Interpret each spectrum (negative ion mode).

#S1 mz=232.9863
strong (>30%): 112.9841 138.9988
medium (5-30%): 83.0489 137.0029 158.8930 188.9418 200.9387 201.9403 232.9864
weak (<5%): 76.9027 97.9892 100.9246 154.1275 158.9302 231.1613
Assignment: Reads as inorganic or metal-containing ion. A better scan would help confirm this. (p = 0.78) The spectrum may be mixed. RT 1844 s. Energy setting: 21.5.

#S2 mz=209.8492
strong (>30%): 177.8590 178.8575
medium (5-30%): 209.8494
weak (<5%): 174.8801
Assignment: Reads as inorganic or metal-containing ion. (p = 0.80). RT 1844 s. Energy setting: 21.5.

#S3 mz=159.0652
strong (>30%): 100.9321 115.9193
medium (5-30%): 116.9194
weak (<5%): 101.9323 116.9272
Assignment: Reads as inorganic or metal-containing ion. (p = 0.80) The spectrum may be mixed. RT 1842 s. Energy setting: 21.5.

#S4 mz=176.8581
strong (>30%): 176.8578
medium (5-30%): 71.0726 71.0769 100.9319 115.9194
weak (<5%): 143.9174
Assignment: Reads as inorganic or metal-containing ion. (p = 0.80). RT 1842 s. Energy setting: 21.5.

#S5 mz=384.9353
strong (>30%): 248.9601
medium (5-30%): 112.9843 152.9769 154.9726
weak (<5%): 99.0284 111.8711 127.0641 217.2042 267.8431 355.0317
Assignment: Reads as inorganic or metal-containing ion. (p = 0.80). RT 1844 s. Energy setting: 21.5.

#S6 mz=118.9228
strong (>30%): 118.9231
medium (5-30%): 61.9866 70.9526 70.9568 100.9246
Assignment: Reads as inorganic or metal-containing ion. (p = 0.80) The spectrum may be mixed. RT 1845 s. Energy setting: 21.5.

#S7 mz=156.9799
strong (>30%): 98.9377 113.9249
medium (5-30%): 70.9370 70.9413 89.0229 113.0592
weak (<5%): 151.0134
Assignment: Reads as inorganic or metal-containing ion. (p = 0.80). RT 1845 s. Energy setting: 21.5.

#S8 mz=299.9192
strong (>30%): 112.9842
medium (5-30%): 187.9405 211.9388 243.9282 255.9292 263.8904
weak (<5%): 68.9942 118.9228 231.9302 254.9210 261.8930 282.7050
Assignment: Reads as inorganic or metal-containing ion. (p = 0.80). RT 1843 s. Energy setting: 21.5.

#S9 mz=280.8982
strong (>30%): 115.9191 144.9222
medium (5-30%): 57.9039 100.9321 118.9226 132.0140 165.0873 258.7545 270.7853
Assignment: Reads as inorganic or metal-containing ion. (p = 0.80). RT 1843 s. Energy setting: 21.5.

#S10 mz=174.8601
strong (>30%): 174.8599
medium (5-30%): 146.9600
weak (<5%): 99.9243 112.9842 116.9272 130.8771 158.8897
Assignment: Reads as inorganic or metal-containing ion. (p = 0.80). RT 1844 s. Energy setting: 21.5.

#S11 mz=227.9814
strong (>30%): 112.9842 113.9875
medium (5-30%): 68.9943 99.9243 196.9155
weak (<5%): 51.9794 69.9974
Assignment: Reads as inorganic or metal-containing ion. (p = 0.80). RT 1842 s. Energy setting: 21.5.

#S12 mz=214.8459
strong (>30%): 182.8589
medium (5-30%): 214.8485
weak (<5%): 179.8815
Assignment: Reads as inorganic or metal-containing ion. A better scan would help confirm this. (p = 0.78) The spectrum may be mixed. RT 1844 s. Energy setting: 21.5.

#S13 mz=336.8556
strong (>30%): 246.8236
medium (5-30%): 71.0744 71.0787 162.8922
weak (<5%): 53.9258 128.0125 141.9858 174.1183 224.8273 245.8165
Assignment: Reads as inorganic or metal-containing ion. (p = 0.80). RT 1842 s. Energy setting: 21.5.

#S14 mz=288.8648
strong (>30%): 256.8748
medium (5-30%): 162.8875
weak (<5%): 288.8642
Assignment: Reads as inorganic or metal-containing ion. A better scan would help confirm this. (p = 0.78). RT 1843 s. Energy setting: 21.5.

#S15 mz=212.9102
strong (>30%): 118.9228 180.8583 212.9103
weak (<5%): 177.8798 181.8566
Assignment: Reads as inorganic or metal-containing ion. (p = 0.80). RT 1843 s. Energy setting: 21.5.

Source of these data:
Source: Solanum lycopersicum
Acquired on: Thermo Q Exactive Plus Orbitrap
Material: roots
Extract: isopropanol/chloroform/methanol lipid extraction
Treatment: control (no waterlogging)
Strain: Moneymaker
Method: C30 reversed phase, negative mode
Sample: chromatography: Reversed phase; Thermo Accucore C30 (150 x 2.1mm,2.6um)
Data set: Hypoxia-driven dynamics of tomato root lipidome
